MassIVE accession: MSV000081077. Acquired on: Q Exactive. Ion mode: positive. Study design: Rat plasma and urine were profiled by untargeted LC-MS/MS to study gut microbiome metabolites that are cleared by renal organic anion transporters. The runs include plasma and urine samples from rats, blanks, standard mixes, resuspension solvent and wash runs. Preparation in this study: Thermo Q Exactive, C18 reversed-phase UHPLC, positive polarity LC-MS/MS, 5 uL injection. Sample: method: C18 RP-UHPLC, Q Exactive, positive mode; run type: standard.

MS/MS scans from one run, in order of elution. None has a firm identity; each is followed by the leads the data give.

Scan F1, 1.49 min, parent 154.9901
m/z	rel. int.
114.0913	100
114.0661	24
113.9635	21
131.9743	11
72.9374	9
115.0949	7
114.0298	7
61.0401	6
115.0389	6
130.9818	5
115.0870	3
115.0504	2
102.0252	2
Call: Probably not a sample metabolite as such: iron adduct ion, FeC4H7N2O+. A better scan would help confirm this. Estimated probability 0.90.

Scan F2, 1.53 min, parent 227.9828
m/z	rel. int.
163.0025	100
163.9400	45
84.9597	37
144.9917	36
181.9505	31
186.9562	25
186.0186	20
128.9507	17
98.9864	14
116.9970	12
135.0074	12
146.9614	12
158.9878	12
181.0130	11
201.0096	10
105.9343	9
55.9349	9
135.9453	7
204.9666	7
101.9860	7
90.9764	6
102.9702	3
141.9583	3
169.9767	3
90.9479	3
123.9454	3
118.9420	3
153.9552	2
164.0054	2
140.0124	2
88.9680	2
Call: Likely inorganic or metal-containing ion. Estimated probability 0.80.

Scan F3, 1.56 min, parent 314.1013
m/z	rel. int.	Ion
296.0910	100	C17H14NO4+ (H2O lost)
314.1017	46	precursor
238.0862	28	C15H12NO2+ (C2H4O3 lost)
297.0938	11
83.0218	9
61.0400	9
270.1107	9
212.1072	8	C14H14NO+
238.1473	7
253.0912	6
Call: Likely formula C17H15NO5 ([M+H]+, ion C17H16NO5+). Estimated probability 0.90.

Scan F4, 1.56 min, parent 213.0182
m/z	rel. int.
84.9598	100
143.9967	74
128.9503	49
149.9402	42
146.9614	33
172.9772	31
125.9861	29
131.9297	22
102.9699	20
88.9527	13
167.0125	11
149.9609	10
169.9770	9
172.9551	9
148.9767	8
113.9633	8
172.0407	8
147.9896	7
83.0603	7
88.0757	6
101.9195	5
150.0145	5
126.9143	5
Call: Likely inorganic or metal-containing ion. Estimated probability 0.80.

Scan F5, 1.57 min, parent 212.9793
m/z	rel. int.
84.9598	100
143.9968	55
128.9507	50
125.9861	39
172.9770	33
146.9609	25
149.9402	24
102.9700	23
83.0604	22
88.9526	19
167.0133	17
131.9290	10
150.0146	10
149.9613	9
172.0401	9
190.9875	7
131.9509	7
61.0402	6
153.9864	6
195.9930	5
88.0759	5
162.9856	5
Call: Likely inorganic or metal-containing ion. Estimated probability 0.80.

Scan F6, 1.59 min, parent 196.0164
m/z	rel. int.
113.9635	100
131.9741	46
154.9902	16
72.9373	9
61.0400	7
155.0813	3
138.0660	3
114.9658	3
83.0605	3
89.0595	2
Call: Likely inorganic or metal-containing ion. Estimated probability 0.80.

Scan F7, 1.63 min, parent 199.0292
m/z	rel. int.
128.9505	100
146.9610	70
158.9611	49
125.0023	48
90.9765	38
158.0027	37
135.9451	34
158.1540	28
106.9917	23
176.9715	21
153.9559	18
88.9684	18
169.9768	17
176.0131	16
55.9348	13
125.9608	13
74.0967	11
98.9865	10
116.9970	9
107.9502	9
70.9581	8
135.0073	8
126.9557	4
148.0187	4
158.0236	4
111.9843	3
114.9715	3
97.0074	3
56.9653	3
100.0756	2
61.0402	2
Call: Probably not a sample metabolite as such: iron adduct ion, FeC7H13NO2+. Estimated probability 0.97.

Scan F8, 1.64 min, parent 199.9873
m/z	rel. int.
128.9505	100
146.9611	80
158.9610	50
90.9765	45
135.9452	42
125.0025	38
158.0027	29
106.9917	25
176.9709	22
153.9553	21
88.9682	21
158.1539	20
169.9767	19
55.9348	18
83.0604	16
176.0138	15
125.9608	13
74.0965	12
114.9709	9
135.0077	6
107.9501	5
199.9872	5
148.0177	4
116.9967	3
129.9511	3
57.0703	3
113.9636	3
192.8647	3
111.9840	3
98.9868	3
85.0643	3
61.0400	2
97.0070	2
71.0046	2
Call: Likely inorganic or metal-containing ion. Estimated probability 0.80.

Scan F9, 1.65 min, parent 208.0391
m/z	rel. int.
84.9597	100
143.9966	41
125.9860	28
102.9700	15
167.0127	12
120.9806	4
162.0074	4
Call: Probably not a sample metabolite as such: calcium adduct ion, CaC7H10N3O2+. Estimated probability 0.80.

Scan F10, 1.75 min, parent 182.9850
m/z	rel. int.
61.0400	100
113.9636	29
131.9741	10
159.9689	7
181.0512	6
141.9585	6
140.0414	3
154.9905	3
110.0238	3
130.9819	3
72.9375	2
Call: Likely inorganic or metal-containing ion. A better scan would help confirm this. Estimated probability 0.78.

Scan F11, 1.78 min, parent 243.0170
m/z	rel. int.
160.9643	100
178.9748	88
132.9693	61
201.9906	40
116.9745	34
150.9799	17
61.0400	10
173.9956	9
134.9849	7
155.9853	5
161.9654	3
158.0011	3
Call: Likely inorganic or metal-containing ion. Estimated probability 0.80.

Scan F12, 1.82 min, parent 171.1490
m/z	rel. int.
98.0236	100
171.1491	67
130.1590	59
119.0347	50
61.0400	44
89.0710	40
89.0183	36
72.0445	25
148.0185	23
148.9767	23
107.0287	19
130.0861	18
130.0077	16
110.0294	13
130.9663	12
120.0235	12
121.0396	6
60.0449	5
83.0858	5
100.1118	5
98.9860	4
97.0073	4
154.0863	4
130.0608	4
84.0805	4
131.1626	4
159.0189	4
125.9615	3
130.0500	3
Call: Best ion formula, uncertain: C9H19N2O+. The call may need more than this one scan. Some main peaks are unassigned, so the spectrum may be mixed.

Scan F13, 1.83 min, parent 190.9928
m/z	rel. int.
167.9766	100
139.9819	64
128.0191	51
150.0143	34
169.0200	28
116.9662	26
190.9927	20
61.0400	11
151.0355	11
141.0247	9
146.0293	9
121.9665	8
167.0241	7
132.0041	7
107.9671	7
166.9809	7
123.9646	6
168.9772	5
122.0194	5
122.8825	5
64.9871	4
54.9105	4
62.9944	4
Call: Likely inorganic or metal-containing ion. A better scan would help confirm this. Estimated probability 0.77.

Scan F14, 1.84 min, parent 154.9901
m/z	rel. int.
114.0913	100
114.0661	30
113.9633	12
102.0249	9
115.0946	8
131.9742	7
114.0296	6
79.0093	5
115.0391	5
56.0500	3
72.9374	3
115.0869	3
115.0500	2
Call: Probably not a sample metabolite as such: iron adduct ion, FeC4H7N2O+. A better scan would help confirm this. Estimated probability 0.90.

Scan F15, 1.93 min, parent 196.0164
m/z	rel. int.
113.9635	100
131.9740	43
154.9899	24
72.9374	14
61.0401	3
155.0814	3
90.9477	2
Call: Likely inorganic or metal-containing ion. Estimated probability 0.80.
